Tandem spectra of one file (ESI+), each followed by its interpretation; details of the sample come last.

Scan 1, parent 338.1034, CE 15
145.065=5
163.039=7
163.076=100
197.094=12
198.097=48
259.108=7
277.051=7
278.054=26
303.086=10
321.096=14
Tentative composition C14H21NNaO5S+. Another ion of the same compound would help confirm this. Estimated probability 0.89.
Annotated peaks: 145.065 = C10H9O+; 163.039 = C9H7O3+; 163.076 = C10H11O2+; 197.094 = C12H14NaO+; 277.051 = C12H14NaO4S+

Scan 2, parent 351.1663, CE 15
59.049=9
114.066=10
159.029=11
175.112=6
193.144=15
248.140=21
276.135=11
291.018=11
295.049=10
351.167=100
Losses from the precursor: C2H5NO2 to 276.135. Fragments with one fitting formula: 159.029 C6H7O5+, 114.066 C4H8N3O+, 59.049 C3H7O+. No formula scored well. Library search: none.

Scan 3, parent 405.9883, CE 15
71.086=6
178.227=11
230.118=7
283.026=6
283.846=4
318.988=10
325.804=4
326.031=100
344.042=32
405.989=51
Losses from the precursor: SO3 to 326.031. Fragments with one fitting formula: 71.086 C5H11+. No formula scored well. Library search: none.

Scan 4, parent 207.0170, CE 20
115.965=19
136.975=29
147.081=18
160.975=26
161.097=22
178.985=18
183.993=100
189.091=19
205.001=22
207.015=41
Losses from the precursor: C2H4 to 178.985, C2H6O to 160.975. No formula scored well. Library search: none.

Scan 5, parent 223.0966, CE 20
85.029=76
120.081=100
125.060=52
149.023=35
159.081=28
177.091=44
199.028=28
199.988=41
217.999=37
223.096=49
Losses from the precursor: CH2O2 to 177.091, CH2O2 + H2O to 159.081. Fragments with one fitting formula: 125.060 C7H9O2+, 120.081 C8H10N+, 85.029 C4H5O2+. Possible markers: 120.081 (phenylalanine immonium). No formula scored well. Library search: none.

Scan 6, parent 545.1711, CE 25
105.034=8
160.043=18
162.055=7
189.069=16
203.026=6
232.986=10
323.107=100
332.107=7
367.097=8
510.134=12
Losses from the precursor: H2O + NH3 to 510.134. Ranked ion formulas (unconfirmed): C25H29N4O8S+ (score 0.09, explains 72%). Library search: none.

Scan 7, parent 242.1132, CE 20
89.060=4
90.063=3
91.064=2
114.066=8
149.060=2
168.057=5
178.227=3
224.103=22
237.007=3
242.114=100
Likely formula C10H15N3O4 ([M+H]+, ion C10H16N3O4+). This scan alone may not settle the call. Estimated probability 0.82.
Annotated peaks: 89.060 = C4H9O2+; 114.066 = C4H8N3O+; 149.060 = C9H9O2+; 224.103 = C10H14N3O3+; 242.114 = precursor

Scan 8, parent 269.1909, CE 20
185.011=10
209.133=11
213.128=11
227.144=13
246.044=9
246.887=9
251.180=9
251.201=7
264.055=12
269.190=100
Losses from the precursor: H2O to 251.180, C3H6 to 227.144, C4H8 to 213.128. No formula scored well. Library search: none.

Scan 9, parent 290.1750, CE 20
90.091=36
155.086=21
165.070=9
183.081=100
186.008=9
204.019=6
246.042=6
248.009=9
Fragments with one fitting formula: 155.086 C12H11+, 90.091 C4H12NO+. Ranked ion formulas (unconfirmed): C17H24NO3+ (score 0.20, explains 32%). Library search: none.

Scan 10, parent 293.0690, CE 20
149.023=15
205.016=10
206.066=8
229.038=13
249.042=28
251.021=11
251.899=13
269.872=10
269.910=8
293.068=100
No formula scored well. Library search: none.

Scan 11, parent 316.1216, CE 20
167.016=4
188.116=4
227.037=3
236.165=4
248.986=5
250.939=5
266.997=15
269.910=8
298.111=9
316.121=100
Tentative composition C14H22NO5S+. This scan alone may not settle the call.

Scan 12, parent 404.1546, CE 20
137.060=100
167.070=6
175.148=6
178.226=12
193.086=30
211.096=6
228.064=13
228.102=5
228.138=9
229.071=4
Fragments with one fitting formula: 137.060 C8H9O2+. Ranked ion formulas (unconfirmed): C17H26NO10+ (score 0.13, explains 65%). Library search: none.

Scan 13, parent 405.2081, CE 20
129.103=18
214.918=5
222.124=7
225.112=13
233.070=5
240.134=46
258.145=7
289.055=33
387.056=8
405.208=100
Fragments with one fitting formula: 129.103 C6H13N2O+. No formula scored well. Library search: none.

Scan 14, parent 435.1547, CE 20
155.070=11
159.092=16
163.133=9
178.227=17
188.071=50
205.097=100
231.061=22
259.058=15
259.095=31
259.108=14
Fragments with one fitting formula: 163.133 C8H19O3+, 159.092 C10H11N2+, 155.070 C8H11O3+. Possible markers: 159.092 (tryptophan immonium). Ranked ion formulas (unconfirmed): C16H27N4O8S+ (score 0.09, explains 76%). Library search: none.

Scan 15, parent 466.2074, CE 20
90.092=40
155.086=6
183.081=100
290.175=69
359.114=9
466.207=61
Likely formula C23H31NO9 ([M+H]+, ion C23H32NO9+). Class: Organooxygen compounds. Estimated probability 0.86.
Annotated peaks: 90.092 = C4H12NO+; 155.086 = C12H11+; 183.081 = C13H11O+; 290.175 = C17H24NO3+; 466.207 = precursor

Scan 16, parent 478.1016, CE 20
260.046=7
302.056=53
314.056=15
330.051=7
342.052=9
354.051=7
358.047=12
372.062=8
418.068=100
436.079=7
Probably not a sample metabolite as such: iron adduct ion, FeC17H28NO11+. Estimated probability 0.57.

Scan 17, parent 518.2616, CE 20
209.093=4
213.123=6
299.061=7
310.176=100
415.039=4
Tentative composition C25H36N5O7+. Estimated probability 0.66.
Annotated peaks: 209.093 = C10H13N2O3+; 213.123 = C10H17N2O3+; 310.176 = C15H24N3O4+

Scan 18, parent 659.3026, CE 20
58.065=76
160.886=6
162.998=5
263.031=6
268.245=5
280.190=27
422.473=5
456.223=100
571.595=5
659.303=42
Losses from the precursor: C8H13NO5 to 456.223. Fragments with one fitting formula: 58.065 C3H8N+. Ranked ion formulas (unconfirmed): C30H47N2O14+ (score 0.22, explains 66%). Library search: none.

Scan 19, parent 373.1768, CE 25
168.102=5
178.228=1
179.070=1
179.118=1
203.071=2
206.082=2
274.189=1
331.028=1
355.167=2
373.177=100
Losses from the precursor: H2O to 355.167. Fragments with one fitting formula: 168.102 C9H14NO2+. No formula scored well. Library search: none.

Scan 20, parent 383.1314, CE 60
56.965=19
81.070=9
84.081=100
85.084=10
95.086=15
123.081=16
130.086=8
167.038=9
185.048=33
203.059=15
Fragments with one fitting formula: 123.081 C8H11O+, 95.086 C7H11+, 84.081 C5H10N+, 81.070 C6H9+. Possible markers: 84.081 (lysine or pipecolate immonium). No formula scored well. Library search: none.

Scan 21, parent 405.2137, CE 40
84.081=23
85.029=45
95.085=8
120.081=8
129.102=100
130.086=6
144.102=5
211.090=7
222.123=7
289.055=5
Tentative composition C20H29N4O5+. Estimated probability 0.58.
Annotated peaks: 84.081 = C5H10N+; 85.029 = C4H5O2+; 95.085 = C7H11+; 120.081 = C8H10N+; 129.102 = C6H13N2O+; 130.086 = C6H12NO2+; 144.102 = C7H14NO2+; 222.123 = C11H16N3O2+

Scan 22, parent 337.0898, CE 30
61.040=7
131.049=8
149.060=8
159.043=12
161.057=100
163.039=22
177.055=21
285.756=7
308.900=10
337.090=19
Likely formula C14H18O8 ([M+Na]+, ion C14H18NaO8+). This scan alone may not settle the call. Estimated probability 0.71.
Annotated peaks: 131.049 = C9H7O+; 149.060 = C9H9O2+; 159.043 = C10H7O2+; 161.057 = C8H10NaO2+; 163.039 = C9H7O3+; 177.055 = C10H9O3+; 337.090 = precursor
Chance of each structure for C14H18O8 [M+Na]+: tyrosol glucuronide, O=C(O)C1OC(Oc2ccc(CCO)cc2)C(O)C(O)C1O, p=0.15; COCc1ccc(OC2OC(C(=O)O)C(O)C(O)C2O)cc1 (in silico), p=0.03; other, p=0.82

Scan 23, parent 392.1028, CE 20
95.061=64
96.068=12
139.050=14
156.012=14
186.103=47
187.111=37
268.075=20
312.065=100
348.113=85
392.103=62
Losses from the precursor: CO2 to 348.113. Ranked ion formulas (unconfirmed): C16H18N5O5S+ (score 0.65, explains 93%). If right, neutral C16H17N5O5S, [M+H]+. If C16H18N5O5S+: fragment formulas: 348.113 C15H18N5O3S+, 312.065 C12H14N3O5S+, 268.075 C11H14N3O3S+, 186.103 C11H12N3+, 156.012 C6H6NO2S+, 139.050 C6H7N2O2+, 95.061 C5H7N2+. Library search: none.

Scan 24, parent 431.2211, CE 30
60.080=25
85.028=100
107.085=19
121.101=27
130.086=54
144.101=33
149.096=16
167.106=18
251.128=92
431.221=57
Tentative composition C20H35N2O6S+. Estimated probability 0.59.
Annotated peaks: 60.080 = C3H10N+; 85.028 = C4H5O2+; 107.085 = C8H11+; 121.101 = C9H13+; 130.086 = C6H12NO2+; 144.101 = C7H14NO2+; 149.096 = C10H13O+; 167.106 = C10H15O2+; 251.128 = C14H19O4+; 431.221 = precursor

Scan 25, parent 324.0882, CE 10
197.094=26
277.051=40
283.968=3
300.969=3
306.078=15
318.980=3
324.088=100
Losses from the precursor: H2O to 306.078. Ranked ion formulas (unconfirmed): C13H19NNaO5S+ (score 0.36, explains 68%). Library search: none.

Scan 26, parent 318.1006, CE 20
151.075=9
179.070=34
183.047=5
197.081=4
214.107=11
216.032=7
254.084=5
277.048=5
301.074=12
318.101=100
Likely formula C13H19NO6S ([M+H]+, ion C13H20NO6S+). Class: Carboxylic acids and derivatives. Estimated probability 0.82.
Annotated peaks: 151.075 = C9H11O2+; 179.070 = C10H11O3+; 183.047 = C9H11O2S+; 197.081 = C10H13O4+; 214.107 = C10H16NO4+; 216.032 = C8H10NO4S+; 254.084 = C12H16NO3S+; 301.074 = C13H17O6S+; 318.101 = precursor

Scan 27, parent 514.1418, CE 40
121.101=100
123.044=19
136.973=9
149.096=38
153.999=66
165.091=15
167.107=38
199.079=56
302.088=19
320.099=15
Fragments with one fitting formula: 167.107 C10H15O2+, 165.091 C10H13O2+, 149.096 C10H13O+, 123.044 C7H7O2+, 121.101 C9H13+. Ranked ion formulas (unconfirmed): C19H32NO11S2+ (score 0.30, explains 100%). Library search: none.

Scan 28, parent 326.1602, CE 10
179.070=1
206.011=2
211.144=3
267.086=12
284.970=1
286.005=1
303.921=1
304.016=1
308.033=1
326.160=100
Losses from the precursor: C3H9N to 267.086. Ranked ion formulas (unconfirmed): C16H24NO6+ (score 0.31, explains 36%). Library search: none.

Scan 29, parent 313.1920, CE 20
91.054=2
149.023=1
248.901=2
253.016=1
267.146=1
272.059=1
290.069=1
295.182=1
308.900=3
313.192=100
Losses from the precursor: H2O to 295.182. Fragments with one fitting formula: 91.054 C7H7+. Possible markers: 91.054 (benzyl or tropylium). No formula scored well. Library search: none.

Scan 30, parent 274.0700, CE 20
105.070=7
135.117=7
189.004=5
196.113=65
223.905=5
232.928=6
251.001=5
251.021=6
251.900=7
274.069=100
Fragments with one fitting formula: 105.070 C8H9+. No formula scored well. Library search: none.

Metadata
Species named by the depositors: Homo sapiens
Project: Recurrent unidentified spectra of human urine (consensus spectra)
